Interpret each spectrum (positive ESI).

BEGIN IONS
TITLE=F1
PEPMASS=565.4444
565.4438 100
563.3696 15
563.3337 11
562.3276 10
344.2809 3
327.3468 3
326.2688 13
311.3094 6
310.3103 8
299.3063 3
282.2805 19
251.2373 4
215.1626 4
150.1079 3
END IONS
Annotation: Ion formula probably C32H62NaO6+. Another ion of the same compound would help confirm this. Eluted at 584 s.

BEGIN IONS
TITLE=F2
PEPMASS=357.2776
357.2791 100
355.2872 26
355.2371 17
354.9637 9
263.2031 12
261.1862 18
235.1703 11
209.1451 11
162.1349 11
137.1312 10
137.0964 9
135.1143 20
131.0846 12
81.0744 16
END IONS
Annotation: Ion formula probably C24H37O2+. A better scan would help confirm this. Eluted at 616 s.

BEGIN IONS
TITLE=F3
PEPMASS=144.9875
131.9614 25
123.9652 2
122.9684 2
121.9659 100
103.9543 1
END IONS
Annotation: Likely inorganic or metal-containing ion. Eluted at 626 s.

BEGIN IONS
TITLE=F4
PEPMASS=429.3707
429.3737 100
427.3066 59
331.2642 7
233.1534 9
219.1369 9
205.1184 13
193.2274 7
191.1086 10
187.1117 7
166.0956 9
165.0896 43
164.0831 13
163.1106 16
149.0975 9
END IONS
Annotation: Ion formula probably C29H49O2+. Eluted at 581 s.

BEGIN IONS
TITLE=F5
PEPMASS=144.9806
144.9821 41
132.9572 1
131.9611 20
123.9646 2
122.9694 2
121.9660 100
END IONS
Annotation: Likely inorganic or metal-containing ion. Eluted at 617 s.

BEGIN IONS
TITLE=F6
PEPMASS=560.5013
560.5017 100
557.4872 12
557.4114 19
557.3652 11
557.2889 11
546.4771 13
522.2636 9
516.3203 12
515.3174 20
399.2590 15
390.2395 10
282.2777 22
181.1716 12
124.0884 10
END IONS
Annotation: Ion formula probably C36H66NO3+. A better scan would help confirm this. Eluted at 595 s.

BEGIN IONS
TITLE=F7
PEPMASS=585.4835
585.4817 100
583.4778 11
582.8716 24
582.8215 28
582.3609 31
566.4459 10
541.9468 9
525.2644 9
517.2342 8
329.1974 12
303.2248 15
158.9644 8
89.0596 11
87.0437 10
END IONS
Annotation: Low-mass fragments fit 89.0596 C4H9O2+, 87.0437 C4H7O2+. Often a marker: 89.0596 (polyethylene glycol unit); isomers are possible. No formula scored well. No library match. Eluted at 618 s.

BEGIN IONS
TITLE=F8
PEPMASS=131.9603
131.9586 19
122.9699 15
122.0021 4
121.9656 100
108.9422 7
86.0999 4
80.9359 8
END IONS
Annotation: Likely inorganic or metal-containing ion. Eluted at 627 s.

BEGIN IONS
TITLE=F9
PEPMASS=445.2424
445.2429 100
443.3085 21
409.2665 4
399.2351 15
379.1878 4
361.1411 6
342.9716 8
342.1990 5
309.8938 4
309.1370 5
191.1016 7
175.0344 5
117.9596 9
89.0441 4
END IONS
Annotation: Neutral losses: HCl to 409.2665, CH2O2 to 399.2351. No formula scored well. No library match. Eluted at 622 s.

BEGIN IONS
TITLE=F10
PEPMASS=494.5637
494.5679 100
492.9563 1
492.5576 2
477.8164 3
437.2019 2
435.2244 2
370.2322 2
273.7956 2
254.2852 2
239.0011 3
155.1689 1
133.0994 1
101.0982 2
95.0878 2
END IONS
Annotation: Ion formula probably C34H72N+. A better scan would help confirm this. Eluted at 627 s.

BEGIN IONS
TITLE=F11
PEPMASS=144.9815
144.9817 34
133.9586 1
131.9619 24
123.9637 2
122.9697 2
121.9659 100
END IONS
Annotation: Likely inorganic or metal-containing ion. Eluted at 588 s.

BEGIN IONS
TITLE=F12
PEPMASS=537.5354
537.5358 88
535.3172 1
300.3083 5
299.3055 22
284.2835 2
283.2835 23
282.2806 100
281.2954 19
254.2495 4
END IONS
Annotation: Composition C34H69N2O2+; not identified further. A better scan would help confirm this. Eluted at 629 s.

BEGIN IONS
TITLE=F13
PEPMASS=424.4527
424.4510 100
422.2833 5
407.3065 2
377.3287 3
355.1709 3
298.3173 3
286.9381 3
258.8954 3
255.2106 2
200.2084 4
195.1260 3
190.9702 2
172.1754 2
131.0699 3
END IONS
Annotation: Ion formula probably C28H58NO+. A better scan would help confirm this. Eluted at 598 s.

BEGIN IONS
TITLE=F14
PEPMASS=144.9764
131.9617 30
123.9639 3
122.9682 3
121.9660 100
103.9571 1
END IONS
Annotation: Likely inorganic or metal-containing ion. Eluted at 617 s.

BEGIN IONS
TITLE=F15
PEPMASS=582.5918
580.3925 6
579.3408 10
539.5491 12 C34H71N2O2+ loss of C2H5N
538.5349 39
537.5375 100 C34H69N2O2+ loss of C2H7N
520.4841 7
455.9933 7
393.9673 6
299.3027 18
283.2818 7
282.2790 53 C18H36NO+
281.2948 20 C18H37N2+
246.9176 7
185.1382 6
END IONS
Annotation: [M+NH4]+ of C36H72N2O2; a weak lead is N-[2-(hexadecanoylamino)ethyl]octadecanamide, CCCCCCCCCCCCCCCCCC(=O)NCCNC(=O)CCCCCCCCCCCCCCC or something close to it. A better scan would help confirm this. Eluted at 630 s.
Possible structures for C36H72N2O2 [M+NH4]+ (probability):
  N-[2-(hexadecanoylamino)ethyl]octadecanamide, CCCCCCCCCCCCCCCCCC(=O)NCCNC(=O)CCCCCCCCCCCCCCC, p=0.67
  not listed, p=0.33

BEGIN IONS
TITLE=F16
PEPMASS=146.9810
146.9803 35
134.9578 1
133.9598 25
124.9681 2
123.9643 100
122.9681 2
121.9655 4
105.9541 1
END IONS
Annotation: Likely inorganic or metal-containing ion. Eluted at 615 s.

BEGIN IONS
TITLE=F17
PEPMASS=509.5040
509.5062 100 C32H65N2O2+ (precursor)
507.3317 9
506.8508 5
299.3078 29
283.2845 20
282.2800 61 C18H36NO+
281.2975 28
274.2782 5
271.2738 23 C16H35N2O+
255.2505 12
254.2462 74 C16H32NO+
254.1540 6
253.2620 7 C16H33N2+
226.2165 5 C14H28NO+
END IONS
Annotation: Ion formula probably C32H65N2O2+. A better scan would help confirm this. Eluted at 582 s.
Possible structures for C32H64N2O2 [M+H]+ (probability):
  N-[2-(tetradecanoylamino)ethyl]hexadecanamide, CCCCCCCCCCCCCCCC(=O)NCCNC(=O)CCCCCCCCCCCCC, p=0.11
  N-[4-(tetradecanoylamino)butyl]tetradecanamide, CCCCCCCCCCCCCC(=O)NCCCCNC(=O)CCCCCCCCCCCCC, p=0.03
  not listed, p=0.86

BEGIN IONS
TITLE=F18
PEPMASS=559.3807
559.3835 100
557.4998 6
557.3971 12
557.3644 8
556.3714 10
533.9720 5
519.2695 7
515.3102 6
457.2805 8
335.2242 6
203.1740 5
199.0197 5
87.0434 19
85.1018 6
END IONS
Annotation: Low-mass fragments fit 87.0434 C4H7O2+, 85.1018 C6H13+. No formula scored well. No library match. Eluted at 610 s.

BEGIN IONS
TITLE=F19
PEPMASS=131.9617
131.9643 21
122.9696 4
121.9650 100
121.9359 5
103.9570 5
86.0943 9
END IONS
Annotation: Likely inorganic or metal-containing ion. Eluted at 604 s.

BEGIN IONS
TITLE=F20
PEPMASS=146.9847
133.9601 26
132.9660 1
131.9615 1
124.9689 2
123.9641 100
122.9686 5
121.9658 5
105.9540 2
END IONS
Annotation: Likely inorganic or metal-containing ion. Eluted at 623 s.

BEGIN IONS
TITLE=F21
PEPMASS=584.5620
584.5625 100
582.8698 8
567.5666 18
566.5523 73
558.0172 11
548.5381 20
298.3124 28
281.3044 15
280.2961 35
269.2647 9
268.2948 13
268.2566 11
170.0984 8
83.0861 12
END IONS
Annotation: Ion C36H74NO4+, likely [M+H]+ of C36H73NO4; structure open. Eluted at 593 s.

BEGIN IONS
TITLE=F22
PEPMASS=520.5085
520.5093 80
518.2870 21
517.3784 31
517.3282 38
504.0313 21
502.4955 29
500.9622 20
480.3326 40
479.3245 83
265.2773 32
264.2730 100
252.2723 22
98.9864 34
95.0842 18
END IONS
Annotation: Ion formula probably C34H66NO2+. Much of the strong signal is not assigned to this ion. Eluted at 595 s.

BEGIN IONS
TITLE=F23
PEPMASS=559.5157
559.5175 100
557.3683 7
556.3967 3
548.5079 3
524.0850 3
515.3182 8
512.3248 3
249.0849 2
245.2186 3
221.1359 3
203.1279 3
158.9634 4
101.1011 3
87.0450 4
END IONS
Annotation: Ion formula probably C34H68N2NaO2+. Another ion of the same compound would help confirm this. Eluted at 626 s.

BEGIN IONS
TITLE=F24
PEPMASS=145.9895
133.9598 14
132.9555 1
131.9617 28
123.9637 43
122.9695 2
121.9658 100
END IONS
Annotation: Likely inorganic or metal-containing ion. Eluted at 621 s.

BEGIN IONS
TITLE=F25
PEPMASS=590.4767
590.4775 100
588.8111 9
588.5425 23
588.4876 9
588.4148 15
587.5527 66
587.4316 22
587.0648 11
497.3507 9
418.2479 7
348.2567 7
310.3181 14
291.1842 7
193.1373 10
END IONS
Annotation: Ion formula probably C34H65NNaO5+. Another ion of the same compound would help confirm this. Eluted at 585 s.

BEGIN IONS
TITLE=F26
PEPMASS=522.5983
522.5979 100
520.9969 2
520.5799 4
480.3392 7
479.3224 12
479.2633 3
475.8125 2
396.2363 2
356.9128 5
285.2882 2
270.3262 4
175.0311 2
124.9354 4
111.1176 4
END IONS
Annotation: Ion formula probably C36H76N+. A better scan would help confirm this. Eluted at 627 s.

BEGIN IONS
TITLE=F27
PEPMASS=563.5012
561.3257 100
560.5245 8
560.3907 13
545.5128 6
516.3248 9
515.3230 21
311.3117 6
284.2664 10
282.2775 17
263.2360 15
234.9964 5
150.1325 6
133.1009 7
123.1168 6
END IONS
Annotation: Composition C36H67O4+; not identified further. A better scan would help confirm this. Much of the strong signal is not assigned to this ion. Eluted at 617 s.

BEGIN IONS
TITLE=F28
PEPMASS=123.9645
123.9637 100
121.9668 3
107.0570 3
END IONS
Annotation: Likely inorganic or metal-containing ion. A better scan would help confirm this. Eluted at 619 s.

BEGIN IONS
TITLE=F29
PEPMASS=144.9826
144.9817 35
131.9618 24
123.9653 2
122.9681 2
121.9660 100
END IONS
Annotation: Likely inorganic or metal-containing ion. Eluted at 624 s.

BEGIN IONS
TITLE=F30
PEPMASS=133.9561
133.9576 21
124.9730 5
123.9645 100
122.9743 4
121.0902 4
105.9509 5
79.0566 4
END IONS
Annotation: Likely inorganic or metal-containing ion. Eluted at 610 s.

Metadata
Source: Homo sapiens
Mass spectrometer: maXis impact HD
Study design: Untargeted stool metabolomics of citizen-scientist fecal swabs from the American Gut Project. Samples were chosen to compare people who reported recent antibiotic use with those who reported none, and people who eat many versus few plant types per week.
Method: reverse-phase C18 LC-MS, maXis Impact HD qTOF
Extract: 90% ethanol-water
Material: stool (fecal swab)
Study: American Gut Phase 1 - Metabolomics
